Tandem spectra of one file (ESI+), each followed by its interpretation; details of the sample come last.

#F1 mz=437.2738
  {355.2615, 1000} = C24H35O2+ loss of CH6O2S
  {409.1800, 330}
  {356.2705, 313} = C24H36O2+•
  {434.2864, 272}
  {427.1927, 255}
  {410.1906, 211}
  {407.1818, 159}
  {91.0531, 131} = C7H7+
  {429.2141, 113}
  {337.2483, 99}
  {227.1785, 97} = C17H23+
  {254.1968, 97}
  {435.2919, 84}
  {399.1598, 81}
  {311.1518, 70}
  {399.2295, 69}
  {181.1231, 68} = C11H17O2+
  {426.1922, 65}
  {425.1975, 62}
  {423.1632, 61}
  {425.1696, 61}
  {357.2696, 59}
  {213.1682, 58}
  {120.0784, 57}
  {404.1429, 54}
  {412.2109, 54}
  {158.9754, 52} = C5H3O4S+
  {427.1457, 52}
  {143.0743, 48}
  {171.1106, 48}
  {228.1581, 48}
  {431.1964, 48}
  {157.0973, 47}
  {161.1281, 47}
  {393.1417, 47}
  {435.2634, 46}
Result: Tentative composition C25H41O4S+. This scan alone may not settle the call. tR 4.9 min.

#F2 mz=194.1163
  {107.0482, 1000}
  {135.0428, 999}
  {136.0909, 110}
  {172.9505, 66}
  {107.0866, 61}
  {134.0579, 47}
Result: The ion is C11H16NO2+. This scan alone may not settle the call. tR 5.0 min.

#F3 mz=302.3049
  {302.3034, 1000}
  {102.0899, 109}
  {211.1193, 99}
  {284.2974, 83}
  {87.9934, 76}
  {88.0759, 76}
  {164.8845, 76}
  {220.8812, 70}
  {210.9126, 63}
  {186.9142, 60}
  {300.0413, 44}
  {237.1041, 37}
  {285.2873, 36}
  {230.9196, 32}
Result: Tentative composition C18H40NO2+. tR 5.1 min.

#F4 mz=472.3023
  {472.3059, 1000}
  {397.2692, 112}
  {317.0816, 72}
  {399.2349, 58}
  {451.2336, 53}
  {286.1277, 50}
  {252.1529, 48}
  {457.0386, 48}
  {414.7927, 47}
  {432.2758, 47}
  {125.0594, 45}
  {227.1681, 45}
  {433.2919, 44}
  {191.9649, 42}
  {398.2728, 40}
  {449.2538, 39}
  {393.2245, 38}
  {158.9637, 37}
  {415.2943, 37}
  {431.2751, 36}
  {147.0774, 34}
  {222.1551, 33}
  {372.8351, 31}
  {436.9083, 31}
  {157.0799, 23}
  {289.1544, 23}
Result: The ion is C26H43NNaO5+. This scan alone may not settle the call. tR 5.1 min.

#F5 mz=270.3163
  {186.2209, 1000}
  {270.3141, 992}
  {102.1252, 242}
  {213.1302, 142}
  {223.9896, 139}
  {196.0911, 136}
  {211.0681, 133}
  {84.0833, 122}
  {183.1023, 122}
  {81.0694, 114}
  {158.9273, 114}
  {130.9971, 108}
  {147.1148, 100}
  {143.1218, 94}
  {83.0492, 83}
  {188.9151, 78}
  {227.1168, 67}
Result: Tentative composition C18H40N+. tR 5.2 min.

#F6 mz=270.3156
  {270.3153, 1000} = C18H40N+ precursor
  {186.2214, 313} = C12H28N+ loss of C6H12
  {102.1280, 83} = C6H16N+
  {187.2242, 48}
  {85.0992, 33}
  {184.2040, 27}
  {84.9596, 20}
  {158.1881, 16}
  {114.1280, 14} = C7H16N+
  {216.9830, 13}
  {183.2136, 12}
  {159.1184, 11}
  {249.0795, 10}
  {166.9086, 10}
  {191.0670, 10}
  {190.0839, 9}
  {254.0741, 9}
  {149.0105, 9}
  {211.0855, 9}
  {86.0968, 8}
  {132.9232, 8}
  {195.0481, 8}
  {158.9264, 7}
Result: The ion is C18H40N+. This scan alone may not settle the call. tR 5.4 min.

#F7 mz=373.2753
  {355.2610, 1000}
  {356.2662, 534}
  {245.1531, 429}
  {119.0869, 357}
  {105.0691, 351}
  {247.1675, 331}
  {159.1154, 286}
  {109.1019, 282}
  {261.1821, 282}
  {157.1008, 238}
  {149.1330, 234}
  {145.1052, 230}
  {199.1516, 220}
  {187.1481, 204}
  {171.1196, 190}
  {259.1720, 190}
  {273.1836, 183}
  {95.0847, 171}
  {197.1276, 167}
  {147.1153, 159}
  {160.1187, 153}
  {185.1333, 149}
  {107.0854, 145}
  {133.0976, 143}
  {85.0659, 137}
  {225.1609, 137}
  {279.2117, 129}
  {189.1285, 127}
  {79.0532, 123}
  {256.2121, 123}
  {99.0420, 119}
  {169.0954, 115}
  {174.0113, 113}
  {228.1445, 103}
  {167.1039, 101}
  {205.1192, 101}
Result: The ion is C24H37O3+. tR 5.6 min.

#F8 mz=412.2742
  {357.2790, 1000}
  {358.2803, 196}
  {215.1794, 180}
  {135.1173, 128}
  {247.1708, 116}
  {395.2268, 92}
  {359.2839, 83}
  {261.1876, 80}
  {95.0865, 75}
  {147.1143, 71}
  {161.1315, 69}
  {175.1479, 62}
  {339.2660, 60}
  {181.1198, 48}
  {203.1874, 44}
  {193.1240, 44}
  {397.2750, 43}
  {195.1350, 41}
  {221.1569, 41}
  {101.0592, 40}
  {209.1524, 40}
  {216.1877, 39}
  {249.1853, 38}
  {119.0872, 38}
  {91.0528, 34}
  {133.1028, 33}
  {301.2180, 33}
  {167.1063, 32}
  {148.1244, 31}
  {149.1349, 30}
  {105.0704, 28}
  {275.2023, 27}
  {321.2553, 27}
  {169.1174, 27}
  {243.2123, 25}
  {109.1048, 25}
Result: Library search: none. No formula scored well. Fragments with one fitting formula: 161.1315 C12H17+, 135.1173 C10H15+. tR 5.9 min.

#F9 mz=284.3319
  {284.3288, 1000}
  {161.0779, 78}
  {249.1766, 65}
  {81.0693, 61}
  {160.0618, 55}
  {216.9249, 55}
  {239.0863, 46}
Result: Tentative composition C19H42N+. This scan alone may not settle the call. tR 6.1 min.

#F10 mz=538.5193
  {264.2692, 1000} = C18H34N+
  {200.9519, 297}
  {282.2817, 159}
  {252.2733, 132}
  {265.2737, 73}
  {191.0372, 58}
  {349.1670, 54}
  {266.1675, 53}
  {223.0779, 51}
  {412.1478, 49}
  {217.1929, 44}
  {181.0815, 43}
  {151.0778, 41}
  {292.8740, 41}
  {105.0697, 40}
  {93.0702, 39}
  {95.0855, 39}
  {256.2615, 39}
  {266.2752, 39}
  {336.9249, 39}
  {347.1357, 39}
  {90.9796, 38}
  {156.9863, 38}
  {155.0669, 36}
  {128.9545, 35}
  {283.2684, 35}
  {267.1110, 34}
  {135.1154, 32}
  {149.0182, 32}
  {306.2047, 31}
  {344.0034, 29}
  {374.0760, 27}
  {239.0659, 24}
Result: Probably Cer 34:1;O2, C34H67NO3, as [M+H]+. tR 6.4 min.

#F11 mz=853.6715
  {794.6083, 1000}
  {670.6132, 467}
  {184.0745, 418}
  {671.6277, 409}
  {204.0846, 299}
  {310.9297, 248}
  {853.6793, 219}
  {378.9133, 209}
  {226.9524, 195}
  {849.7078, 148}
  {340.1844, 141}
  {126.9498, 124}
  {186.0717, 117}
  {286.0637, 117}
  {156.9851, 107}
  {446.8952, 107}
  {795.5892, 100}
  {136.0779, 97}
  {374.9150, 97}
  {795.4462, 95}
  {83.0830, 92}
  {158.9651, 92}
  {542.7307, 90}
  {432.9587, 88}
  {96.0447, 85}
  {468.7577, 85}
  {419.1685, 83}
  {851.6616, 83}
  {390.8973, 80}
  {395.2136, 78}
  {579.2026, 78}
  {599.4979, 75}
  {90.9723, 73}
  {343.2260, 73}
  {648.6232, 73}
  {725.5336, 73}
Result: Tentative composition C47H95N2NaO7P+. This scan alone may not settle the call. tR 6.5 min.

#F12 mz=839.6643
  {780.5887, 1000} = C43H84NNaO7P+ loss of C3H9N
  {781.5941, 812}
  {656.5961, 666}
  {184.0716, 551}
  {839.6705, 412}
  {782.5960, 263}
  {655.6223, 259}
  {362.9198, 215}
  {226.9497, 212}
  {204.0875, 203}
  {779.6144, 199}
  {778.6154, 195}
  {654.6062, 144}
  {654.6464, 124}
  {779.7808, 124}
  {837.6833, 117}
  {658.5828, 115}
  {772.9312, 111}
  {821.1473, 111}
  {86.0983, 104}
  {140.0657, 104}
  {146.9793, 104}
  {653.6016, 104}
  {431.9183, 102}
  {556.1712, 102}
  {767.6030, 102}
  {294.9469, 100}
  {396.8984, 100}
  {616.5934, 100}
  {185.0762, 97}
  {368.7974, 97}
  {128.9496, 93}
  {289.2566, 91}
  {631.0559, 91}
  {707.9989, 91}
  {104.1061, 89} = C5H14NO+
Result: Tentatively the lipid SM 41:1;O3 (C46H93N2O7P, [M+Na]+). tR 6.5 min.

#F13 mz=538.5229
  {264.2680, 1000} = C18H34N+
  {265.2692, 281}
  {200.9510, 247}
  {252.2650, 174}
  {282.2781, 138} = C18H36NO+
  {266.2772, 109}
  {283.2907, 54}
  {107.0868, 50}
  {128.9565, 49}
  {256.2633, 48} = C16H34NO+
  {535.3224, 48}
  {401.1440, 46}
  {521.4703, 41}
  {121.1040, 40}
  {459.3778, 40}
  {520.5144, 36}
  {95.0833, 35}
  {135.1109, 35}
  {228.2283, 35}
  {261.1790, 35}
  {339.1951, 33}
  {90.9829, 33}
  {268.9576, 33}
  {158.9629, 32}
  {89.0558, 31}
  {267.1798, 31}
  {373.0130, 31}
  {161.1339, 30}
  {493.2825, 30}
  {505.2943, 30}
  {151.1493, 28}
  {114.8520, 27}
  {336.8741, 25}
  {336.9383, 25}
  {109.1056, 24}
  {212.2374, 23}
Result: Tentatively the lipid Cer 34:1;O2 (C34H67NO3, [M+H]+). This scan alone may not settle the call. tR 6.6 min.

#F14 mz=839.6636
  {656.5882, 1000}
  {184.0732, 765}
  {780.5937, 757}
  {781.5905, 755}
  {657.5951, 600}
  {654.6345, 385}
  {778.6086, 363} = C44H86NNaO6P+ loss of C2H7NO
  {430.9095, 342}
  {226.9532, 258}
  {779.6122, 219}
  {837.6891, 212}
  {655.6157, 157}
  {458.1537, 142}
  {782.6004, 142}
  {186.0756, 136}
  {185.0721, 128}
  {658.5982, 120}
  {658.6448, 111}
  {836.6541, 107}
  {146.9837, 101} = C4H4O4P+
  {158.9636, 101}
  {567.8183, 97}
  {300.9031, 95}
  {292.2977, 93} = C18H39NNa+
  {574.6167, 93}
  {659.6637, 91}
  {434.8930, 89}
  {362.0478, 87}
  {388.2471, 87}
  {294.9461, 85}
  {795.5543, 85}
  {104.1065, 82} = C5H14NO+
  {204.0844, 82}
  {362.9115, 82}
  {370.9289, 82}
  {308.3282, 80}
Result: Tentatively the lipid SM 41:1;O3 (C46H93N2O7P, [M+Na]+). tR 6.6 min.

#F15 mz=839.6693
  {184.0733, 1000} = C5H15NO4P+
  {656.5978, 907} = C43H78NO3+
  {780.5920, 797} = C45H83NO7P+ loss of C3H9N
  {781.5863, 417} = C44H82N2O7P+ loss of C4H10
  {362.9235, 357}
  {839.6657, 345} = C48H92N2O7P+ precursor
  {657.6050, 287}
  {778.6101, 266} = C46H85NO6P+ loss of C2H7NO
  {655.6122, 203}
  {146.9827, 193}
  {226.9507, 193}
  {654.6279, 172}
  {782.6274, 130} = C45H87N2O6P+•
  {430.9115, 115}
  {837.6847, 108}
  {86.0964, 93} = C5H12N+
  {158.9644, 92}
  {658.6078, 89}
  {779.5994, 87}
  {184.8899, 83}
  {579.5346, 83}
  {836.6551, 78}
  {652.5931, 77}
  {336.9239, 75}
  {200.9524, 71}
  {700.9797, 71}
  {294.9434, 68}
  {294.8669, 67}
  {289.2455, 64}
  {557.7576, 62}
  {387.2418, 60}
  {90.9751, 57}
  {654.1326, 56}
  {596.9857, 55}
  {417.3331, 54}
  {768.8061, 54}
Result: Tentatively the lipid PC O-40:5 (C48H88NO7P, [M+NH4]+). This scan alone may not settle the call. tR 6.7 min.

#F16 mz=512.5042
  {283.2632, 1000} = C18H35O2+
  {256.2634, 730} = C16H34NO+
  {512.5042, 419} = C32H66NO3+ precursor
  {257.2685, 102}
  {284.2659, 100}
  {88.0741, 74}
  {274.2676, 65}
  {128.9530, 61}
  {102.0920, 58} = C5H12NO+
  {228.2304, 53}
  {275.2728, 37}
  {311.2971, 37}
  {230.2509, 33}
  {378.2570, 32}
  {121.0274, 31}
  {148.9481, 30}
  {370.1881, 29}
  {85.1052, 27}
  {134.0214, 27}
  {258.2603, 27}
  {377.9781, 27}
  {510.5592, 27}
  {235.1348, 26}
  {177.1610, 25}
  {97.1034, 25}
  {174.9480, 22}
  {310.1357, 22}
  {279.1505, 21}
  {510.4031, 21}
  {177.0127, 20}
  {264.9218, 20}
Result: The ion is C32H66NO3+. This scan alone may not settle the call. tR 6.7 min.

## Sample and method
Acquired on: maXis
Preparation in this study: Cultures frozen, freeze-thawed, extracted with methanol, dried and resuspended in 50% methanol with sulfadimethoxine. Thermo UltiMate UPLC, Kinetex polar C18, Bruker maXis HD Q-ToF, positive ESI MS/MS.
This injection: strain: Gardnerella vaginalis JCP8151B; extract: methanol; method: polar C18 reverse phase, positive ESI, maXis Q-ToF; run type: medium control; time: 72 h anaerobic incubation; medium: fecal culture medium with bile salts
Study: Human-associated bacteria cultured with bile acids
